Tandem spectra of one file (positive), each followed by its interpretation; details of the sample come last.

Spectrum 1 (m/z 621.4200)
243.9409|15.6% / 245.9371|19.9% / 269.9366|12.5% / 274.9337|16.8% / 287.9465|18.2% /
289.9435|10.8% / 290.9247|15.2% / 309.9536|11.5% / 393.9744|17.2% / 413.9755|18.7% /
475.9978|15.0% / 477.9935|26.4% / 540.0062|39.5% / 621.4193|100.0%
The ion is C30H62NaO11+. Another ion of the same compound would help confirm this. Some main peaks are unassigned, so the spectrum may be mixed. Retention time: 291 s.

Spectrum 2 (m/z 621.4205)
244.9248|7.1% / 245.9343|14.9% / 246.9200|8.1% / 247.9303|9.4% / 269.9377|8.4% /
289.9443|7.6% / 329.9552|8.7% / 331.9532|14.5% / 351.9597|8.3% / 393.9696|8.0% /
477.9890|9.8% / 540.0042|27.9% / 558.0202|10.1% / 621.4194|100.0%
The ion is C30H62NaO11+. Another ion of the same compound would help confirm this. Retention time: 292 s.

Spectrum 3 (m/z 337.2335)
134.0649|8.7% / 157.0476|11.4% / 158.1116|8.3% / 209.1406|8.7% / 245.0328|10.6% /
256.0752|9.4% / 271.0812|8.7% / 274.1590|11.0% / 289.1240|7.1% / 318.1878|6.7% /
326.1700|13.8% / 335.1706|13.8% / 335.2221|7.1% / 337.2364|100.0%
The ion is C18H34NaO4+. Another ion of the same compound would help confirm this. Retention time: 292 s.

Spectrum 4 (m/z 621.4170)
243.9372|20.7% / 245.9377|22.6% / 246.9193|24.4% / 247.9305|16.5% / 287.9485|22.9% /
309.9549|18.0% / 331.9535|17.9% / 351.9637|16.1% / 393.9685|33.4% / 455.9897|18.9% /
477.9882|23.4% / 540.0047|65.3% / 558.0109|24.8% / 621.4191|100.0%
The ion is C30H62NaO11+. Another ion of the same compound would help confirm this. Some main peaks are unassigned, so the spectrum may be mixed. Retention time: 293 s.

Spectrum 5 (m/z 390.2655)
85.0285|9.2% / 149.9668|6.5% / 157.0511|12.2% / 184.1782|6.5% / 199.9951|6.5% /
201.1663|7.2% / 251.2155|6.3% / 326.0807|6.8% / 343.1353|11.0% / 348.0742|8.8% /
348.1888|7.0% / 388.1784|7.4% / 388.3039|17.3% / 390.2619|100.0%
Tentative composition C23H36NO4+. This scan alone may not settle the call. Retention time: 298 s.

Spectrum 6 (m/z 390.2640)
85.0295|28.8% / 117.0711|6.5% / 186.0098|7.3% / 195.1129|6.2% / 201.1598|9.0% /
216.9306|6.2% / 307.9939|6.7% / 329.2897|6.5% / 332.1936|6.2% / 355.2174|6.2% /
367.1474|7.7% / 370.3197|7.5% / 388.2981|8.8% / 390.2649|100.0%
Tentative composition C23H36NO4+. Retention time: 298 s.

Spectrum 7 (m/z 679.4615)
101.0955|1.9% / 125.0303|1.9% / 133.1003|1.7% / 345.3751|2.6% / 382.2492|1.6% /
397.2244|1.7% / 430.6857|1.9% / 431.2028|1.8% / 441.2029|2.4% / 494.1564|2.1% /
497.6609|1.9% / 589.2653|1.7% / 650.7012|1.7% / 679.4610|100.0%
Tentative composition C33H68NaO12+. Another ion of the same compound would help confirm this. Retention time: 309 s.

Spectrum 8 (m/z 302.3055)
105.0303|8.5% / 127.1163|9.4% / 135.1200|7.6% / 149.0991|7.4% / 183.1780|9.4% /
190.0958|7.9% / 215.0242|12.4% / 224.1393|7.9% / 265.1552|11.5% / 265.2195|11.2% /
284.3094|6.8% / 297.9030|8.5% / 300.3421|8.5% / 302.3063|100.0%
Tentative composition C18H40NO2+. Retention time: 314 s.

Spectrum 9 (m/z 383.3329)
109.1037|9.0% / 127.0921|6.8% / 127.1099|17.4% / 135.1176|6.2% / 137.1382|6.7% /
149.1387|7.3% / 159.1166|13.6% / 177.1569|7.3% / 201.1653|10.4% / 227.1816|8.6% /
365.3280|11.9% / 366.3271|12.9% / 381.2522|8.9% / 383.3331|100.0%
The ion is C27H43O+. This scan alone may not settle the call. Retention time: 316 s.

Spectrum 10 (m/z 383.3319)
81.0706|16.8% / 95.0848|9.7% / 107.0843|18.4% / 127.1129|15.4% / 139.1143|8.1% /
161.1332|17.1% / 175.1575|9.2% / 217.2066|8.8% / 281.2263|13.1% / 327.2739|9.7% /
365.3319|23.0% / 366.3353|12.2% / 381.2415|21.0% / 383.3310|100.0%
The ion is C27H43O+. This scan alone may not settle the call. Retention time: 317 s.

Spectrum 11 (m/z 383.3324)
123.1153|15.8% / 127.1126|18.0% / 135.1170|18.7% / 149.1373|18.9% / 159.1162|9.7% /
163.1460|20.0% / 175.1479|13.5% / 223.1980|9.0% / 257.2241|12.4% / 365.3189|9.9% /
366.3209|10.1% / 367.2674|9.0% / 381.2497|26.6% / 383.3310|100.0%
Tentative composition C27H43O+. This scan alone may not settle the call. Retention time: 318 s.

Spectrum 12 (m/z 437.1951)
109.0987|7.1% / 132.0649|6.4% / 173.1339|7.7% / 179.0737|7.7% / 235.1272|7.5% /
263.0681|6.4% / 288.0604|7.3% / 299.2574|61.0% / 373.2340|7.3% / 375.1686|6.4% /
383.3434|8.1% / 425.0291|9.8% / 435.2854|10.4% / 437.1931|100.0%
Tentative composition C24H30NaO6+. This scan alone may not settle the call. Retention time: 322 s.

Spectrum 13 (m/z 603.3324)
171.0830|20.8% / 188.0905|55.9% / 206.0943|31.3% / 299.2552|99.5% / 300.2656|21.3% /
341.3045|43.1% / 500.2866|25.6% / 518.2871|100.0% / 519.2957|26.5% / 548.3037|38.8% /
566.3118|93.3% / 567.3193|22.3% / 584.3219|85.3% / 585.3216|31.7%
Precursor loses H2O to 585.3216. No formula scored well. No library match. Retention time: 323 s.

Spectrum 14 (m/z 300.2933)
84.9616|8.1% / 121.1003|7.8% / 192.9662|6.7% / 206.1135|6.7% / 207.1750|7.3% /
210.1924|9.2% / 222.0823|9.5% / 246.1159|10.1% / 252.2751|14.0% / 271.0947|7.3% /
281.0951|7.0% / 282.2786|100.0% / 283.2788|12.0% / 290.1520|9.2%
No formula scored well. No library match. Retention time: 325 s.

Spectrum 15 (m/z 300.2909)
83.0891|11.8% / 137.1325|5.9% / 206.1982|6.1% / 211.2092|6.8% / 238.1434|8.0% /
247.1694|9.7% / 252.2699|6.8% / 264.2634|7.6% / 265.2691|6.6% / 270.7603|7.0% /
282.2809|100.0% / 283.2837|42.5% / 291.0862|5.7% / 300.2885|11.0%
C18H38NO2+; most likely C18H37NO2 as [M+H]+. No structure assigned. Retention time: 325 s.
Assigned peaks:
- 137.1325 C10H17+
- 252.2699 C17H34N+ (loss of CH4O2)
- 282.2809 C18H36NO+ (loss of H2O)
- 300.2885 C18H38NO2+ precursor

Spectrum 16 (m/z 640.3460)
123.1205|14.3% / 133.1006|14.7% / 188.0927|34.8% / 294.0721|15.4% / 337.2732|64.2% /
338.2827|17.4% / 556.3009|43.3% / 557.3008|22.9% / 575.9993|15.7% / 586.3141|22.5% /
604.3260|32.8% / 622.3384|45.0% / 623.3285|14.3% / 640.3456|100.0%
[M+H]+ of C29H54NO12P; a weak lead is CCCCCC=CCC=CCCCCCCCC(=O)OCC(O)COP(=O)(O)OCCNCC1(O)OCC(O)C(O)C1O or something close to it. This scan alone may not settle the call. Retention time: 327 s.
Assigned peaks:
- 133.1006 C10H13+
- 188.0927 C8H14NO4+
- 294.0721 C10H17NO7P+
- 337.2732 C21H37O3+
- 586.3141 C29H49NO9P+ (loss of 3 H2O)
- 604.3260 C29H51NO10P+ (loss of 2 H2O)
- 622.3384 C29H53NO11P+ (loss of H2O)
- 640.3456 C29H55NO12P+ precursor
Structure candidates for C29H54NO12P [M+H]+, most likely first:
- 40% CCCCCC=CCC=CCCCCCCCC(=O)OCC(O)COP(=O)(O)OCCNCC1(O)OCC(O)C(O)C1O
- 25% CCCCCC=CCC=CCCCCCCCC(=O)OC(CO)COP(=O)(O)OCCNCC1(O)OCC(O)C(O)C1O
- 5% Hexosyl LPE 18:2, CCCCCC=CCC=CCCCCCCCC(=O)OC(CO)COP(=O)(O)OCCNC1OC(CO)C(O)C(O)C1O
- 30% not listed

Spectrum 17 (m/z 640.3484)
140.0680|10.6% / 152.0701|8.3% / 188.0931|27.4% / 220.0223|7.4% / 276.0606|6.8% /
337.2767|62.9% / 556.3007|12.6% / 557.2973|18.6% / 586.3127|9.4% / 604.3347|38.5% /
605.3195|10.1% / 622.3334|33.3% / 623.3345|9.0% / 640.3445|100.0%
C29H55NO12P+; most likely C29H54NO12P as [M+H]+. No structure assigned. This scan alone may not settle the call. Retention time: 329 s.
Assigned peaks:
- 152.0701 C8H10NO2+
- 188.0931 C8H14NO4+
- 220.0223 C3H11NO8P+
- 586.3127 C29H49NO9P+ (loss of 3 H2O)
- 622.3334 C29H53NO11P+ (loss of H2O)
- 640.3445 C29H55NO12P+ precursor
Structure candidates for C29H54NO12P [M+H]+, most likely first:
- 36% CCCCCC=CCC=CCCCCCCCC(=O)OCC(O)COP(=O)(O)OCCNCC1(O)OCC(O)C(O)C1O
- 22% CCCCCC=CCC=CCCCCCCCC(=O)OC(CO)COP(=O)(O)OCCNCC1(O)OCC(O)C(O)C1O
- 5% Hexosyl LPE 18:2, CCCCCC=CCC=CCCCCCCCC(=O)OC(CO)COP(=O)(O)OCCNC1OC(CO)C(O)C(O)C1O
- 37% not listed

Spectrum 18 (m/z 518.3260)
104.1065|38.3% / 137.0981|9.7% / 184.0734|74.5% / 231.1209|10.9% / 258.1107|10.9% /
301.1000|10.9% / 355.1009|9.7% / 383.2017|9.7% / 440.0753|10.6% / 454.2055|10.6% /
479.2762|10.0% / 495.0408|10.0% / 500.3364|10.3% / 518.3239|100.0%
Tentatively the lipid LPC 18:3 (C26H48NO7P, [M+H]+). Retention time: 332 s.

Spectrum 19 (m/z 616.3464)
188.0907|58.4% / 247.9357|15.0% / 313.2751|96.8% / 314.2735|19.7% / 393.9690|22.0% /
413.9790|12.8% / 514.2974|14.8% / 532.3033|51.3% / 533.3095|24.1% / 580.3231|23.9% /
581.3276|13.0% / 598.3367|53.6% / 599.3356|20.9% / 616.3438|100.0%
C27H55NO12P+; most likely C27H54NO12P as [M+H]+. No structure assigned. Class: Glycerophospholipids. Retention time: 339 s.
Assigned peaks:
- 188.0907 C8H14NO4+
- 313.2751 C19H37O3+
- 532.3033 C26H47NO8P+ (loss of CH8O4)
- 580.3231 C27H51NO10P+ (loss of 2 H2O)
- 598.3367 C27H53NO11P+ (loss of H2O)
- 616.3438 C27H55NO12P+ precursor
Structure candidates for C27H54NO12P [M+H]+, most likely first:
- 33% CCCCCCCCCCCCCCCC(=O)OCC(O)COP(=O)(O)OCCNCC1(O)OCC(O)C(O)C1O
- 21% CCCCCCCCCCCCCCCC(=O)OC(CO)COP(=O)(O)OCCNCC1(O)OCC(O)C(O)C1O
- 46% not listed

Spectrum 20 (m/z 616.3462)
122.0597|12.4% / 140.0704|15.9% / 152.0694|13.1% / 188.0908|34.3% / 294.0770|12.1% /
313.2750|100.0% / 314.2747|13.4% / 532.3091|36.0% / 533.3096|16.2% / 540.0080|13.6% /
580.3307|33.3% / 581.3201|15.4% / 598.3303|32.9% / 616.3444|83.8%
C27H55NO12P+; most likely C27H54NO12P as [M+H]+. No structure assigned. Class: Glycerophospholipids. Retention time: 340 s.
Assigned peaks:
- 122.0597 C7H8NO+
- 140.0704 C7H10NO2+
- 152.0694 C8H10NO2+
- 188.0908 C8H14NO4+
- 313.2750 C19H37O3+
- 616.3444 C27H55NO12P+ precursor
Structure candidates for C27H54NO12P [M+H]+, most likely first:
- 34% CCCCCCCCCCCCCCCC(=O)OCC(O)COP(=O)(O)OCCNCC1(O)OCC(O)C(O)C1O
- 12% CCCCCCCCCCCCCCCC(=O)OC(CO)COP(=O)(O)OCCNCC1(O)OCC(O)C(O)C1O
- 54% not listed

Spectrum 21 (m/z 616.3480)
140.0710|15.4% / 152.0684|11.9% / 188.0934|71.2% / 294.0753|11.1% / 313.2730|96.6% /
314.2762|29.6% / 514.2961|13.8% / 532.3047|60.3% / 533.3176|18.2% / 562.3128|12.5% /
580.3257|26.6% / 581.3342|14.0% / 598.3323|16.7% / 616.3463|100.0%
C27H55NO12P+; most likely C27H54NO12P as [M+H]+. No structure assigned. Retention time: 341 s.
Assigned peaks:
- 140.0710 C7H10NO2+
- 188.0934 C8H14NO4+
- 313.2730 C19H37O3+
- 514.2961 C26H45NO7P+
- 532.3047 C26H47NO8P+ (loss of CH8O4)
- 562.3128 C27H49NO9P+ (loss of 3 H2O)
- 580.3257 C27H51NO10P+ (loss of 2 H2O)
- 598.3323 C27H53NO11P+ (loss of H2O)
- 616.3463 C27H55NO12P+ precursor
Structure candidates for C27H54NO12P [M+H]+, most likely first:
- 34% CCCCCCCCCCCCCCCC(=O)OCC(O)COP(=O)(O)OCCNCC1(O)OCC(O)C(O)C1O
- 12% CCCCCCCCCCCCCCCC(=O)OC(CO)COP(=O)(O)OCCNCC1(O)OCC(O)C(O)C1O
- 54% not listed

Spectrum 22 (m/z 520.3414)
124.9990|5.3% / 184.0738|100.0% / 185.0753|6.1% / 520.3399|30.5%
C26H51NO7P+; most likely C26H50NO7P as [M+H]+. No structure assigned. Retention time: 342 s.
Assigned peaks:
- 124.9990 C2H6O4P+
- 184.0738 C5H15NO4P+
- 520.3399 C26H51NO7P+ precursor

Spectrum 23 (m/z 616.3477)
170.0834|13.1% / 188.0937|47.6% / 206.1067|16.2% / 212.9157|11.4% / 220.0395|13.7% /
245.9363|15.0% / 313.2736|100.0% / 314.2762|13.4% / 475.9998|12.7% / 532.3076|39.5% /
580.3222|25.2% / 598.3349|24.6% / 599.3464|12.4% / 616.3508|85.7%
C27H55NO12P+; most likely C27H54NO12P as [M+H]+. No structure assigned. Retention time: 342 s.
Assigned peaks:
- 313.2736 C19H37O3+
- 580.3222 C27H51NO10P+ (loss of 2 H2O)
- 598.3349 C27H53NO11P+ (loss of H2O)
- 616.3508 C27H55NO12P+ precursor
Structure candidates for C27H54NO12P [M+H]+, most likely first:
- 33% CCCCCCCCCCCCCCCC(=O)OCC(O)COP(=O)(O)OCCNCC1(O)OCC(O)C(O)C1O
- 21% CCCCCCCCCCCCCCCC(=O)OC(CO)COP(=O)(O)OCCNCC1(O)OCC(O)C(O)C1O
- 46% not listed

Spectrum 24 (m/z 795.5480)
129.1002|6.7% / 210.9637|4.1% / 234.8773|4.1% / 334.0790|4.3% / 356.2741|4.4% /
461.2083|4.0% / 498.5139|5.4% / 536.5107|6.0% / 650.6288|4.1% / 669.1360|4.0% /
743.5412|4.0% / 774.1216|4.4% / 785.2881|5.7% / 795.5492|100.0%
Tentative composition C39H80NaO14+. Another ion of the same compound would help confirm this. Retention time: 343 s.

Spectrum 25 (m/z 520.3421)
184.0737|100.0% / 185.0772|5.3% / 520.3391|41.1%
Likely the lipid LPC 18:2 (C26H50NO7P, [M+H]+). Retention time: 344 s.
Assigned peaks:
- 184.0737 C5H15NO4P+
- 520.3391 C26H51NO7P+ precursor

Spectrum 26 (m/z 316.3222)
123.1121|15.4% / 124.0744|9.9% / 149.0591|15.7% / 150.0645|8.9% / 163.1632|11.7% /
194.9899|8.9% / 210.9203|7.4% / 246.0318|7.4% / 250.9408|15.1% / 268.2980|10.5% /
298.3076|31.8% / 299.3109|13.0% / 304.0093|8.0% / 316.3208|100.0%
Tentative composition C19H42NO2+. Retention time: 350 s.

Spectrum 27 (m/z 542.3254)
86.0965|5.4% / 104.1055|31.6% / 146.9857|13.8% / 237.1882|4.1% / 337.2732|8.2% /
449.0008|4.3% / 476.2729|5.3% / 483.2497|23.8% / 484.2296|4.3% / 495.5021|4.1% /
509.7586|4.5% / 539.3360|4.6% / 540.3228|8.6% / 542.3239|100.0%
The ion is C26H50NNaO7P+. Another ion of the same compound would help confirm this. Retention time: 350 s.

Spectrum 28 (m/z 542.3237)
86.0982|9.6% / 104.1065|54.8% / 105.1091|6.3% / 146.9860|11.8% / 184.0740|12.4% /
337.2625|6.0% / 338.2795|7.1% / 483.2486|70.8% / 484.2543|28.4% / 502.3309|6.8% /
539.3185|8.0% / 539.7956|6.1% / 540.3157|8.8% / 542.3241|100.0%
Likely the lipid LPC 18:2 (C26H50NO7P, [M+Na]+). Another ion of the same compound would help confirm this. Retention time: 351 s.
Assigned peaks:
- 104.1065 C5H14NO+
- 483.2486 C23H41NaO7P+ (loss of C3H9N)
- 542.3241 C26H50NNaO7P+ precursor

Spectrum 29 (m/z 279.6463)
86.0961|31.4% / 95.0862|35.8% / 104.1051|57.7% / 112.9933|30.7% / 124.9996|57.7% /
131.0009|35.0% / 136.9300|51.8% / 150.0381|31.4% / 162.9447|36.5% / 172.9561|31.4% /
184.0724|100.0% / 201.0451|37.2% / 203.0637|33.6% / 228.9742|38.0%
No formula scored well. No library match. Retention time: 352 s.

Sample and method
Species: Homo sapiens
Mass spectrometer: impact
Run details: clinical group: healthy; time: day 12; material: feces; extract: ethanol-water (9:1); method: C18 reverse phase, ESI positive, Maxis Impact HD
Title: Malawi Legume Study
Tags: Stool, metabolomics
